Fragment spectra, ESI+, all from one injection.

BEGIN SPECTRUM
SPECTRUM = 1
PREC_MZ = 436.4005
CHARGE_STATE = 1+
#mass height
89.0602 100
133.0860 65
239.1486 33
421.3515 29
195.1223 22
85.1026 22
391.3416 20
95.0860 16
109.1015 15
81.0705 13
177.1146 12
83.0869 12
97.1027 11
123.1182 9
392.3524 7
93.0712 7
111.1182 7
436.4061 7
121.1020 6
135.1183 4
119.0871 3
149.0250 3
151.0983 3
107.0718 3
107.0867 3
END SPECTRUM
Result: Ion C24H54NO5+, likely [M+NH4]+ of C24H50O5; structure open. Confidence 0.81. tR 6.0 min.
Annotated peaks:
391.3416 C22H47O5+ (loss of C2H7N)
195.1223 C8H19O5+
109.1015 C8H13+
95.0860 C7H11+
81.0705 C6H9+
Possible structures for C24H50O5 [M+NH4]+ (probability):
2-[2-[2-(2-hexadecoxyethoxy)ethoxy]ethoxy]ethanol, CCCCCCCCCCCCCCCCOCCOCCOCCOCCO, p=0.50
none of these, p=0.50

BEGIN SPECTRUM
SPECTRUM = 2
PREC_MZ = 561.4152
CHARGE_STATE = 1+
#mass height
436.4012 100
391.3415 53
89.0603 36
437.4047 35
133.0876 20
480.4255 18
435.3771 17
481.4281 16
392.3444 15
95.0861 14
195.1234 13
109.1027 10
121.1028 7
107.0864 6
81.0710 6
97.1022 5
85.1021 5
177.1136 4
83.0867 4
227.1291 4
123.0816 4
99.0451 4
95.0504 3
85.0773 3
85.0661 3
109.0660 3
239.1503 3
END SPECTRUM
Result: Low-mass fragments fit 107.0864 C8H11+, 95.0861 C7H11+, 89.0603 C4H9O2+. tR 6.0 min.

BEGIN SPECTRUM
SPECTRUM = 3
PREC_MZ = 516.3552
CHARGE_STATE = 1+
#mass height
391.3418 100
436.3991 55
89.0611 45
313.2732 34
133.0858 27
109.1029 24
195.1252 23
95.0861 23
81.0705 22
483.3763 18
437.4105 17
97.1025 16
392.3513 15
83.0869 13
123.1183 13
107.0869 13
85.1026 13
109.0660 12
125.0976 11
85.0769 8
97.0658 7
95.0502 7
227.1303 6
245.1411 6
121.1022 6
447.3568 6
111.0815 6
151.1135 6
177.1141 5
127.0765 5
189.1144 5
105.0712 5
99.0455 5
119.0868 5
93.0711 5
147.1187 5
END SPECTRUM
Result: Best ion formula, uncertain: C24H54NO8S+. This spectrum alone may not be enough to confirm it. tR 6.0 min.

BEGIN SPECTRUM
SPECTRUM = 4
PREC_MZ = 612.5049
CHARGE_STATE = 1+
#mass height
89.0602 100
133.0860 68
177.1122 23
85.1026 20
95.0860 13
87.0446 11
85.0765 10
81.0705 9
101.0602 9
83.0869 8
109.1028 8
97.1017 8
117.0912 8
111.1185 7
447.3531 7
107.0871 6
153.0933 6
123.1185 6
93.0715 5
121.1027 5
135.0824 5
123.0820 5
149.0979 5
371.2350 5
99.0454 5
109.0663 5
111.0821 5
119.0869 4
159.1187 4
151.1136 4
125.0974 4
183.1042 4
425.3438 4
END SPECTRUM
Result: Best ion formula, uncertain: C32H70NO9+. Confidence 0.56. tR 6.0 min.
Annotated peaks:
117.0912 C6H13O2+
101.0602 C5H9O2+
97.1017 C7H13+
95.0860 C7H11+
87.0446 C4H7O2+
81.0705 C6H9+
Possible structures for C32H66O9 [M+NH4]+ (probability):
CCCCCCCCCCCCCCCCOCCOCCOCCOCCOCCOCCOCCOCCO, p=0.43
none of these, p=0.57

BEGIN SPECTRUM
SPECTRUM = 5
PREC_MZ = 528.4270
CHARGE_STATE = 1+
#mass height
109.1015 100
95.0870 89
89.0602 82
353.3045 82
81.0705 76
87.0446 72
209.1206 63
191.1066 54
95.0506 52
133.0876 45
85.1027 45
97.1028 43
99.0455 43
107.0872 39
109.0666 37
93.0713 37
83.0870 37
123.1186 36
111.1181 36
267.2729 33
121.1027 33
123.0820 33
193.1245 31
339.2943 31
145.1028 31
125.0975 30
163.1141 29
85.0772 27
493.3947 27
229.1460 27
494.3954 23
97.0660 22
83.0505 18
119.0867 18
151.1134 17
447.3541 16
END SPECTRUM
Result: Best ion formula, uncertain: C30H58NO6+. A better scan would help confirm this. tR 6.0 min.

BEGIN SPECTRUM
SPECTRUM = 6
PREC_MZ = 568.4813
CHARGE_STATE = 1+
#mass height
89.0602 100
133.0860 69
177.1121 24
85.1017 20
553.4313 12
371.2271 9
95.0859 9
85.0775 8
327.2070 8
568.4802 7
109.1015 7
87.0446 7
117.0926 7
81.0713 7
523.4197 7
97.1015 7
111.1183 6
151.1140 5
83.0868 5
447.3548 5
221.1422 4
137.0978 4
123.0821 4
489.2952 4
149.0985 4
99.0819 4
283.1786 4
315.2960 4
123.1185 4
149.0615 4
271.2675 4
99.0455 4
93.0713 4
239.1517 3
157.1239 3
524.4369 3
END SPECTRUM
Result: Best ion formula, uncertain: C30H66NO8+. Confidence 0.54. tR 6.0 min.
Annotated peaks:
568.4802 C30H66NO8+ (precursor)
523.4197 C28H59O8+ (loss of C2H7N)
109.1015 C8H13+
97.1015 C7H13+
95.0859 C7H11+
87.0446 C4H7O2+
85.1017 C6H13+
Possible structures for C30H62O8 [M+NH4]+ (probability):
CCCCCCCCCCCCCCCCOCCOCCOCCOCCOCCOCCOCCO, p=0.29
none of these, p=0.71

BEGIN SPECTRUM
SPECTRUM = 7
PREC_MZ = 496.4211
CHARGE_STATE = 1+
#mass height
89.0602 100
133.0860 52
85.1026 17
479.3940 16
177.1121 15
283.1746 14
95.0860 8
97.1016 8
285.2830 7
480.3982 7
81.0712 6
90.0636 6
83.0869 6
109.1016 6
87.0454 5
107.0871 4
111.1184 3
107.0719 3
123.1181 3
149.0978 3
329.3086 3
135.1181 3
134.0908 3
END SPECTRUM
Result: [M+NH4]+ of C26H54O7; a weak lead is 3,6,9,12,15,18-Hexaoxadotriacontan-1-ol, CCCCCCCCCCCCCCOCCOCCOCCOCCOCCOCCO or something close to it. Class: Organooxygen compounds. Confidence 0.58. tR 6.0 min.
Annotated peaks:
479.3940 C26H55O7+ (loss of NH3)
283.1746 C12H27O7+
109.1016 C8H13+
97.1016 C7H13+
95.0860 C7H11+
Possible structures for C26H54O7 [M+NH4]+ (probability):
3,6,9,12,15,18-Hexaoxadotriacontan-1-ol, CCCCCCCCCCCCCCOCCOCCOCCOCCOCCOCCO, p=0.58
none of these, p=0.42

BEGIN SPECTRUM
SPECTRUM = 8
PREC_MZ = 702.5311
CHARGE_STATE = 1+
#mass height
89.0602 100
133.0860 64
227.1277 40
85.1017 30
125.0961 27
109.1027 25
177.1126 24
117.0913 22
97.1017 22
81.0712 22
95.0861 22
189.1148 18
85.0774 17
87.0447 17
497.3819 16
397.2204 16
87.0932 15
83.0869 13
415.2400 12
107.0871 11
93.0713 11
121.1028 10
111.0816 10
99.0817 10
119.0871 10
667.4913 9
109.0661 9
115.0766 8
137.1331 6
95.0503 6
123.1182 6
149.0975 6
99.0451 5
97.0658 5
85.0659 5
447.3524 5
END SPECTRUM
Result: Low-mass fragments fit 137.1331 C10H17+, 117.0913 C6H13O2+, 97.1017 C7H13+, 95.0861 C7H11+, 89.0602 C4H9O2+, 87.0447 C4H7O2+, 85.1017 C6H13+. tR 6.1 min.

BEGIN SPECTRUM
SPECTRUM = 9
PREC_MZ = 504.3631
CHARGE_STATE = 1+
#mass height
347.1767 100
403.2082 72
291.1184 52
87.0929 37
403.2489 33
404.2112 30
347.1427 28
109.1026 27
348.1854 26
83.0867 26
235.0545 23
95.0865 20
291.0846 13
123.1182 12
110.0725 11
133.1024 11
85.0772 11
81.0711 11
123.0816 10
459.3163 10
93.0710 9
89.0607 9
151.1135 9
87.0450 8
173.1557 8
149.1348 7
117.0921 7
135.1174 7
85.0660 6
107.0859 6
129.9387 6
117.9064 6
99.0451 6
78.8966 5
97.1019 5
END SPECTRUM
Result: Low-mass fragments fit 135.1174 C10H15+, 107.0859 C8H11+, 97.1019 C7H13+. tR 6.1 min.

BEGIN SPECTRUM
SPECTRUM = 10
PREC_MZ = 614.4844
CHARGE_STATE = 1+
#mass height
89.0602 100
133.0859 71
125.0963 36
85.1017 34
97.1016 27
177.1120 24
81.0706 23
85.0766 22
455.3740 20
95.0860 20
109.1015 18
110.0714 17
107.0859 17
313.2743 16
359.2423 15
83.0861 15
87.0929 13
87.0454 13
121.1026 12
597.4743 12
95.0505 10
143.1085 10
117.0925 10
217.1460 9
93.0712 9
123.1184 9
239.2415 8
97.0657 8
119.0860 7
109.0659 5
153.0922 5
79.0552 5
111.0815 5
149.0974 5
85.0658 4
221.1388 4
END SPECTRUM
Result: Ion C31H68NO10+, likely [M+NH4]+ of C31H64O10; structure open. Confidence 0.72. tR 6.1 min.
Annotated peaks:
313.2743 C19H37O3+
221.1388 C10H21O5+
177.1120 C8H17O4+
119.0860 C9H11+
109.1015 C8H13+
107.0859 C8H11+
97.1016 C7H13+
97.0657 C6H9O+
95.0860 C7H11+
89.0602 C4H9O2+
85.1017 C6H13+
85.0658 C5H9O+
83.0861 C6H11+
81.0706 C6H9+
79.0552 C6H7+
Possible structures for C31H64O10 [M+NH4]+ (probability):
CCCCCCCCCCCCCOCCOCCOCCOCCOCCOCCOCCOCCOCCO, p=0.20
none of these, p=0.80

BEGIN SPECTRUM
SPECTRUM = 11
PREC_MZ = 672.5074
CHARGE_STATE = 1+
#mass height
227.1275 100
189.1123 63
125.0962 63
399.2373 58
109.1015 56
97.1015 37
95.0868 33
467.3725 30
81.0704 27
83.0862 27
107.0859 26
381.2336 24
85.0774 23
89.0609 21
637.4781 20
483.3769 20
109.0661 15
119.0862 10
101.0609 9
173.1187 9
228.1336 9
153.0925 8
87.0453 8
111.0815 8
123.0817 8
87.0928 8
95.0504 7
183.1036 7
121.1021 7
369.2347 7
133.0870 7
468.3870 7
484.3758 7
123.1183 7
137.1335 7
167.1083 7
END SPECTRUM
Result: Best ion formula, uncertain: C37H70NO9+. tR 6.1 min.
Annotated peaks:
467.3725 C28H51O5+
399.2373 C21H35O7+
227.1275 C12H19O4+
189.1123 C9H17O4+
137.1335 C10H17+
119.0862 C9H11+
111.0815 C7H11O+
109.1015 C8H13+
107.0859 C8H11+
97.1015 C7H13+
83.0862 C6H11+
81.0704 C6H9+

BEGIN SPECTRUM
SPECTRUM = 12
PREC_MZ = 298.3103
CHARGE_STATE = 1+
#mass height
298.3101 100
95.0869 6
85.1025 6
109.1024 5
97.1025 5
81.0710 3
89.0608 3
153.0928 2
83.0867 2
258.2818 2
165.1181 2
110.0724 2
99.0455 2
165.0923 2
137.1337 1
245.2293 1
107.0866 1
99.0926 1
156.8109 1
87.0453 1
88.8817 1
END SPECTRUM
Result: Ion formula C19H40NO+; adduct and structure open. tR 6.2 min.

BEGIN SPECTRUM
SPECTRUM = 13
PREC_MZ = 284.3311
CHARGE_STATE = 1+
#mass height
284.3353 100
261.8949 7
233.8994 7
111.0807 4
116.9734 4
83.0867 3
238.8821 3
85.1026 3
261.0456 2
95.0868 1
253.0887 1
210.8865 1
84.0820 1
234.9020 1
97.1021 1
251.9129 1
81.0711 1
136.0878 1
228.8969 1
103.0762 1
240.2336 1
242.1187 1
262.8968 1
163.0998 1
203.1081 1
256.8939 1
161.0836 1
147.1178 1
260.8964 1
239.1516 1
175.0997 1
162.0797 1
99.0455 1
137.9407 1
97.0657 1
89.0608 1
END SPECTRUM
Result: Not annotated. tR 6.2 min.

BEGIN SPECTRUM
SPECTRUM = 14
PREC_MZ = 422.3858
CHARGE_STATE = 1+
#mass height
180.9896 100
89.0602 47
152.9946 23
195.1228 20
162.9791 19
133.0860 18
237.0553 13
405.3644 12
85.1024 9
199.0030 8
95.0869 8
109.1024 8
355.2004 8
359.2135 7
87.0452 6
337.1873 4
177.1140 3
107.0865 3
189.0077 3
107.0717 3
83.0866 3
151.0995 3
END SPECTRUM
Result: Ion C23H52NO5+, likely [M+NH4]+ of C23H48O5; structure open. Much of the strong signal is not assigned to this ion. tR 6.2 min.

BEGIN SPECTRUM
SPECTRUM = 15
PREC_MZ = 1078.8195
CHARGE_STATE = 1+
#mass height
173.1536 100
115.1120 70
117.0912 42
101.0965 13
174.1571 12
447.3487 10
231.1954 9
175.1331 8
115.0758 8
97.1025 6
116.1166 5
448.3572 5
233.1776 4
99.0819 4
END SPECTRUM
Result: Low-mass fragments fit 117.0912 C6H13O2+, 115.1120 C7H15O+, 115.0758 C6H11O2+, 101.0965 C6H13O+. tR 6.2 min.

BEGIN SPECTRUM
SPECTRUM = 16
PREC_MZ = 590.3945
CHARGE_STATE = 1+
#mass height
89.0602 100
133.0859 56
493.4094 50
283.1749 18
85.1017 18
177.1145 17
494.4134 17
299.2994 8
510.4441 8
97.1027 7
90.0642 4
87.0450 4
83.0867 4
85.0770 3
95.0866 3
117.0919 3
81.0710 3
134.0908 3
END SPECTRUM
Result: Best ion formula, uncertain: C27H60NO10S+. Confidence 0.63. tR 6.3 min.
Annotated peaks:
493.4094 C27H57O7+ (loss of H3NO3S)
283.1749 C12H27O7+
177.1145 C11H15NO+•
89.0602 C4H9O2+
85.1017 C6H13+
Possible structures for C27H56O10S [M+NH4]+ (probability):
CCCCCCCCCCCCCCCOCCOCCOCCOCCOCCOCCOS(=O)(=O)O, p=0.49
none of these, p=0.51

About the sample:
Source given for the study: Bike
Mass spectrometer: Q Exactive
Preparation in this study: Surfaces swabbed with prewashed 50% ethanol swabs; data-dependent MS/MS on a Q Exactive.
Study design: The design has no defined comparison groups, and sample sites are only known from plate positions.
Sample: extract: 50% ethanol swab; material: swab of bike, helmet or lock surface; setting: bike and helmet surfaces
Dataset: Wide MS Course Human Habitat Group 1
Accession: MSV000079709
